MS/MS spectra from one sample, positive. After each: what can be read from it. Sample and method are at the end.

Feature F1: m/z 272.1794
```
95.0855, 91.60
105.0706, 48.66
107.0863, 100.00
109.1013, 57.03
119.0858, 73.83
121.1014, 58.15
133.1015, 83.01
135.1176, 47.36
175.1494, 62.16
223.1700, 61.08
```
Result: By mass alone: 135.1176 C10H15+, 121.1014 C9H13+, 109.1013 C8H13+, 107.0863 C8H11+, 95.0855 C7H11+. Tentative formulas, best first: C14H27NO2P+ (100% of fragment height). Retention 175 s.

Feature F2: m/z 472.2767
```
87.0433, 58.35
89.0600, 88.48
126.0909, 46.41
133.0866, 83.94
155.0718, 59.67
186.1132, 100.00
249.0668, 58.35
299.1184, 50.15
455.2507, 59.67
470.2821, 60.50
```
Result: Best ion formula, uncertain: C20H42NO11+. This scan alone may not settle the call. Retention 178 s.

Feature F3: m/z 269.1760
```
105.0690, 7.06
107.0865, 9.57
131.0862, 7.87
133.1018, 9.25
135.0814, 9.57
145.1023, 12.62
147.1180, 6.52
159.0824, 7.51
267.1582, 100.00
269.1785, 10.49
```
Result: Likely formula C15H24O4 ([M+H]+, ion C15H25O4+). Retention 183 s.

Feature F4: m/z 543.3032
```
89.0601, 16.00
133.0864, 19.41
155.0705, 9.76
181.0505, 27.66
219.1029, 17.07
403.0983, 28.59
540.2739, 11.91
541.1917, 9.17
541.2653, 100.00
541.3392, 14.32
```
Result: Composition C24H47O13+; not identified further. This ion alone may not settle the call. Some main peaks are unassigned, so the spectrum may be mixed. Retention 191 s.

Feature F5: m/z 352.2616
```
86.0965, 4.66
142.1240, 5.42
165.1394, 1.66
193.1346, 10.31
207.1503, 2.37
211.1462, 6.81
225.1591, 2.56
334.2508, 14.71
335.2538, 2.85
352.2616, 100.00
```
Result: Best ion formula, uncertain: C19H34N3O3+. (p = 0.80). Retention 195 s.
Peaks:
- 352.2616 precursor
- 334.2508 C19H32N3O2+
- 225.1591 C12H21N2O2+
- 211.1462 C11H19N2O2+
- 207.1503 C12H19N2O+
- 193.1346 C11H17N2O+
- 165.1394 C10H17N2+
- 142.1240 C8H16NO+
- 86.0965 C5H12N+

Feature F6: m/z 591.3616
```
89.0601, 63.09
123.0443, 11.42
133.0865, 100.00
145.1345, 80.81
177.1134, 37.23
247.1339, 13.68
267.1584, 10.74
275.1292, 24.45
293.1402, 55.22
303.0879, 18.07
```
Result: [M+H]+ of C26H54O14, probably HO-PEG13-OH, OCCOCCOCCOCCOCCOCCOCCOCCOCCOCCOCCOCCOCCO. (p = 0.84). Retention 202 s.
Structure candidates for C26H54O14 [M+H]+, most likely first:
- HO-PEG13-OH, OCCOCCOCCOCCOCCOCCOCCOCCOCCOCCOCCOCCOCCO, p=0.84
- none of these, p=0.16
Peaks:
- 293.1402 C16H21O5+
- 275.1292 C16H19O4+
- 267.1584 C15H23O4+
- 247.1339 C15H19O3+
- 177.1134 C8H17O4+ (*CCOCCOCCOCCO)
- 133.0865 C6H13O3+ (*CCOCCOCCO)
- 123.0443 C7H7O2+
- 89.0601 C4H9O2+ (*CCOCCO)

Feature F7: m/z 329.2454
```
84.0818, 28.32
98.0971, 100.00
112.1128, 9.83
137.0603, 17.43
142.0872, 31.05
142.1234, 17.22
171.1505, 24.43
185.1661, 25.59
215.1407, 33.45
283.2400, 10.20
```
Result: Best ion formula, uncertain: C17H33N2O4+. (p = 0.54). Retention 204 s.
Peaks:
- 283.2400 C16H31N2O2+
- 215.1407 C10H19N2O3+
- 185.1661 C10H21N2O+
- 171.1505 C9H19N2O+
- 142.1234 C8H16NO+
- 142.0872 C7H12NO2+
- 137.0603 C8H9O2+
- 112.1128 C7H14N+
- 98.0971 C6H12N+
- 84.0818 C5H10N+

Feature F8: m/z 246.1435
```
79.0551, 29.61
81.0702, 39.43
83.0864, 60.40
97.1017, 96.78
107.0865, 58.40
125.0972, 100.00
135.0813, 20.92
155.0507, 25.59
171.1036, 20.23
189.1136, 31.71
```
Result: By mass alone: 81.0702 C6H9+. Retention 206 s.

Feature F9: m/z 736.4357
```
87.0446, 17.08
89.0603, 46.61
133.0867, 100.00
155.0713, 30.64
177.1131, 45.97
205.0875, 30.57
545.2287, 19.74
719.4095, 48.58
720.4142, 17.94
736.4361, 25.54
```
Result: Best ion formula, uncertain: C32H66NO17+. (p = 0.56). Retention 210 s.
Peaks:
- 736.4361 precursor
- 719.4095 C32H63O17+
- 205.0875 C12H13O3+
- 177.1131 C8H17O4+
- 155.0713 C8H11O3+
- 133.0867 C6H13O3+
- 89.0603 C4H9O2+
- 87.0446 C4H7O2+

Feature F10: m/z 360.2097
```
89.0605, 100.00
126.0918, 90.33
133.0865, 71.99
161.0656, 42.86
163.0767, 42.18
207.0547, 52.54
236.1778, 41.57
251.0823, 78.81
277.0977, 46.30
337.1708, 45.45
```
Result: By mass alone: 89.0605 C4H9O2+. Often a marker: 89.0605 (polyethylene glycol unit); isomers are possible. Retention 210 s.

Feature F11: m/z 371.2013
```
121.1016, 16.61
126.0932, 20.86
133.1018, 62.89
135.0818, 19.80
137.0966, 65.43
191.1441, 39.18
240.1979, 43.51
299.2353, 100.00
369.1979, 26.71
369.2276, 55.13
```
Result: By mass alone: 135.0818 C9H11O+, 133.1018 C10H13+, 121.1016 C9H13+. Tentative formulas, best first: C18H31N2O4S+ (69% of fragment height). Retention 210 s.

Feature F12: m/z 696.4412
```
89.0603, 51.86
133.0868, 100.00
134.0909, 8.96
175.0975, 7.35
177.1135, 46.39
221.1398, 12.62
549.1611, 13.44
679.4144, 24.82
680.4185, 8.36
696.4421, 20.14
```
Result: [M+NH4]+ of C30H62O16, probably HO-PEG15-OH, OCCOCCOCCOCCOCCOCCOCCOCCOCCOCCOCCOCCOCCOCCOCCO. Class: Organooxygen compounds. (p = 0.75). Retention 211 s.
Structure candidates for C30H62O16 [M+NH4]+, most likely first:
- HO-PEG15-OH, OCCOCCOCCOCCOCCOCCOCCOCCOCCOCCOCCOCCOCCOCCOCCO, p=0.75
- none of these, p=0.25
Peaks:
- 696.4421 precursor
- 679.4144 C30H63O16+
- 221.1398 C10H21O5+ (*CCOCCOCCOCCOCCO)
- 177.1135 C8H17O4+ (*CCOCCOCCOCCO)
- 175.0975 C8H15O4+
- 133.0868 C6H13O3+ (*CCOCCOCCO)
- 89.0603 C4H9O2+ (*CCOCCO)

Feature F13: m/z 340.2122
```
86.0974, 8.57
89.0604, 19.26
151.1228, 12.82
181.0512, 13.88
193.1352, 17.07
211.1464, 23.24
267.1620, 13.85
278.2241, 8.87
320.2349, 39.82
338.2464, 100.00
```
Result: By mass alone: 151.1228 C9H15N2+, 89.0604 C4H9O2+, 86.0974 C5H12N+. Often a marker: 89.0604 (polyethylene glycol unit); isomers are possible. Retention 212 s.

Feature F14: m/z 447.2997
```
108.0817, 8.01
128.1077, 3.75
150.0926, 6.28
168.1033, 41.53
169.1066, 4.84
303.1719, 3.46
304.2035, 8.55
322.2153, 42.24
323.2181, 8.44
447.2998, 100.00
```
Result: Best ion formula, uncertain: C24H39N4O4+. (p = 0.78). Retention 214 s.
Peaks:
- 447.2998 precursor
- 304.2035 C17H26N3O2+
- 303.1719 C17H23N2O3+
- 168.1033 C9H14NO2+
- 150.0926 C9H12NO+
- 128.1077 C7H14NO+
- 108.0817 C7H10N+

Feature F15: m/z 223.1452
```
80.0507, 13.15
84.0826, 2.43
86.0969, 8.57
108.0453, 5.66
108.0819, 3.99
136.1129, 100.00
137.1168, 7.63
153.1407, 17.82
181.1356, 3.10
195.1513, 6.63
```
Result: Best ion formula, uncertain: C12H19N2O2+. (p = 0.80). Retention 215 s.
Peaks:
- 136.1129 C9H14N+
- 108.0453 C6H6NO+
- 86.0969 C5H12N+
- 80.0507 C5H6N+

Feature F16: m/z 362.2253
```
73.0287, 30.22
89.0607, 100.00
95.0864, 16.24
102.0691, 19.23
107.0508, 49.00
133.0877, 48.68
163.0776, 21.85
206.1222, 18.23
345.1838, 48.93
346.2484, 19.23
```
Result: By mass alone: 95.0864 C7H11+, 89.0607 C4H9O2+, 73.0287 C3H5O2+. Often a marker: 89.0607 (polyethylene glycol unit); isomers are possible. Retention 215 s.

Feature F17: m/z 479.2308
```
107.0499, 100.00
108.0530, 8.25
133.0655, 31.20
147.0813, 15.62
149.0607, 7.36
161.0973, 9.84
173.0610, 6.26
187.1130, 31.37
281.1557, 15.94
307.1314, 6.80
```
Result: Tentatively OCC1OC(OC(CCc2ccc(O)cc2)CC(O)CCc2ccc(O)cc2)C(O)C(O)C1O or a related isomer (C25H34O9, [M+H]+). Class: Diarylheptanoids. (p = 0.51). Retention 217 s.
Structure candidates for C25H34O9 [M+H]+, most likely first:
- OCC1OC(OC(CCc2ccc(O)cc2)CC(O)CCc2ccc(O)cc2)C(O)C(O)C1O, p=0.32
- OCC1OC(OC(CCc2ccc(O)cc2)C(O)CCCc2ccc(O)cc2)C(O)C(O)C1O, p=0.04
- none of these, p=0.64
Peaks:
- 281.1557 C19H21O2+
- 187.1130 C13H15O+
- 173.0610 C11H9O2+
- 161.0973 C11H13O+
- 149.0607 C9H9O2+
- 147.0813 C10H11O+
- 133.0655 C9H9O+
- 107.0499 C7H7O+

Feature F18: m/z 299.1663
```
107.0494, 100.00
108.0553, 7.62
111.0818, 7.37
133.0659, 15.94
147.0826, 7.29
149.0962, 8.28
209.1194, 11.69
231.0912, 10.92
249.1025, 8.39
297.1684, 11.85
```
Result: Best ion formula, uncertain: C19H23O3+. (p = 0.80). Retention 217 s.
Peaks:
- 149.0962 C10H13O+
- 133.0659 C9H9O+
- 111.0818 C7H11O+
- 107.0494 C7H7O+

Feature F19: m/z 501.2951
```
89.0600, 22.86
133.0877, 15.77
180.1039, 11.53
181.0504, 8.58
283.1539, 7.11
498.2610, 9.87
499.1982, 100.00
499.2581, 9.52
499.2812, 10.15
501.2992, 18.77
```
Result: By mass alone: 89.0600 C4H9O2+. Often a marker: 89.0600 (polyethylene glycol unit); isomers are possible. Retention 218 s.

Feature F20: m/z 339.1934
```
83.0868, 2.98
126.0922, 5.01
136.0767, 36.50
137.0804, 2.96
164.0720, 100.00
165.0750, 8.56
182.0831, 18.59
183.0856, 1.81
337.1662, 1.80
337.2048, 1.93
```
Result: By mass alone: 136.0767 C8H10NO+, 126.0922 C7H12NO+. Often a marker: 136.0767 (tyrosine immonium); isomers are possible. Tentative formulas, best first: C17H27N2O5+ (80% of fragment height). Retention 220 s.

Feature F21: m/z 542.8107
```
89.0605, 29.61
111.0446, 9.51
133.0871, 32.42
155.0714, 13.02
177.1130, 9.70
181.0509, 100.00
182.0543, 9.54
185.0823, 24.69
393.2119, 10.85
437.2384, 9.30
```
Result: By mass alone: 155.0714 C8H11O3+, 133.0871 C6H13O3+, 89.0605 C4H9O2+. Often a marker: 133.0871 (polyethylene glycol unit), 89.0605 (polyethylene glycol unit); isomers are possible. Retention 221 s.

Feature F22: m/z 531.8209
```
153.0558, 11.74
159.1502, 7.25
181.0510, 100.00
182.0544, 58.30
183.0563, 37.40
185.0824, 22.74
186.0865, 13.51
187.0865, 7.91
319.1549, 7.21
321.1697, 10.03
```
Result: By mass alone: 159.1502 C8H19N2O+, 153.0558 C8H9O3+. Retention 222 s.

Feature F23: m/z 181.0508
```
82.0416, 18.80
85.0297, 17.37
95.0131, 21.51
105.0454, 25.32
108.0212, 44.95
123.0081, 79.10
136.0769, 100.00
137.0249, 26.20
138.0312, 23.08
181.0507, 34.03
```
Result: By mass alone: 95.0131 C5H3O2+, 85.0297 C4H5O2+. Retention 223 s.

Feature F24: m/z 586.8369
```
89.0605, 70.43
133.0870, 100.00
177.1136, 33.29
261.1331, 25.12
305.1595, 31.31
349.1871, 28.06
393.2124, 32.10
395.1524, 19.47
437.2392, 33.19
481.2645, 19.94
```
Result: By mass alone: 133.0870 C6H13O3+, 89.0605 C4H9O2+. Often a marker: 133.0870 (polyethylene glycol unit), 89.0605 (polyethylene glycol unit); isomers are possible. Retention 224 s.

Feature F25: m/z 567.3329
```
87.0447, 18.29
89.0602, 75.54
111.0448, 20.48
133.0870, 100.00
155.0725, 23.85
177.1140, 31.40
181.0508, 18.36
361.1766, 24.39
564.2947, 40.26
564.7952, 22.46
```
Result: By mass alone: 133.0870 C6H13O3+, 89.0602 C4H9O2+, 87.0447 C4H7O2+. Often a marker: 133.0870 (polyethylene glycol unit), 89.0602 (polyethylene glycol unit); isomers are possible. Retention 224 s.

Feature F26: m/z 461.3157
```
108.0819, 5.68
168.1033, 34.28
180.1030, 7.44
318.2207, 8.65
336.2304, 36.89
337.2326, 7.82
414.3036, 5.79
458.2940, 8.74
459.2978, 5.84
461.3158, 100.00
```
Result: By mass alone: 108.0819 C7H10N+. Retention 225 s.

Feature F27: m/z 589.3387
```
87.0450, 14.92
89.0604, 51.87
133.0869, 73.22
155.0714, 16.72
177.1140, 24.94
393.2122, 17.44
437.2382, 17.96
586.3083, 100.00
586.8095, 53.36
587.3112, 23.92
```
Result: By mass alone: 155.0714 C8H11O3+, 133.0869 C6H13O3+, 89.0604 C4H9O2+, 87.0450 C4H7O2+. Often a marker: 133.0869 (polyethylene glycol unit), 89.0604 (polyethylene glycol unit); isomers are possible. Retention 226 s.

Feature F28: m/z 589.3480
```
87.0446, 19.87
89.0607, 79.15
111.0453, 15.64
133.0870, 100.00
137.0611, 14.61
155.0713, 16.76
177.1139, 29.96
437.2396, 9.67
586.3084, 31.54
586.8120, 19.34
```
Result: By mass alone: 155.0713 C8H11O3+, 137.0611 C8H9O2+, 133.0870 C6H13O3+, 111.0453 C6H7O2+, 89.0607 C4H9O2+, 87.0446 C4H7O2+. Often a marker: 133.0870 (polyethylene glycol unit), 89.0607 (polyethylene glycol unit); isomers are possible. Retention 227 s.

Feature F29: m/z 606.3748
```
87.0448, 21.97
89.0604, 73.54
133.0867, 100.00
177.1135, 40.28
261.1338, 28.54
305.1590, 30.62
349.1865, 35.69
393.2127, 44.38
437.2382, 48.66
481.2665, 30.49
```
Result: By mass alone: 89.0604 C4H9O2+, 87.0448 C4H7O2+. Often a marker: 89.0604 (polyethylene glycol unit); isomers are possible. Retention 227 s.

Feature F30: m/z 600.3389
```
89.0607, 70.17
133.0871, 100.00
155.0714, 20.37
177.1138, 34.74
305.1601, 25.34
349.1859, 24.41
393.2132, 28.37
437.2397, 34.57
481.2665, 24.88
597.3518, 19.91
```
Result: By mass alone: 155.0714 C8H11O3+, 133.0871 C6H13O3+, 89.0607 C4H9O2+. Often a marker: 133.0871 (polyethylene glycol unit), 89.0607 (polyethylene glycol unit); isomers are possible. Tentative formulas, best first: C30H50NO11+ (92% of fragment height). Retention 228 s.

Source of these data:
Organism or sample type: Homo sapiens
MS platform: impact
Study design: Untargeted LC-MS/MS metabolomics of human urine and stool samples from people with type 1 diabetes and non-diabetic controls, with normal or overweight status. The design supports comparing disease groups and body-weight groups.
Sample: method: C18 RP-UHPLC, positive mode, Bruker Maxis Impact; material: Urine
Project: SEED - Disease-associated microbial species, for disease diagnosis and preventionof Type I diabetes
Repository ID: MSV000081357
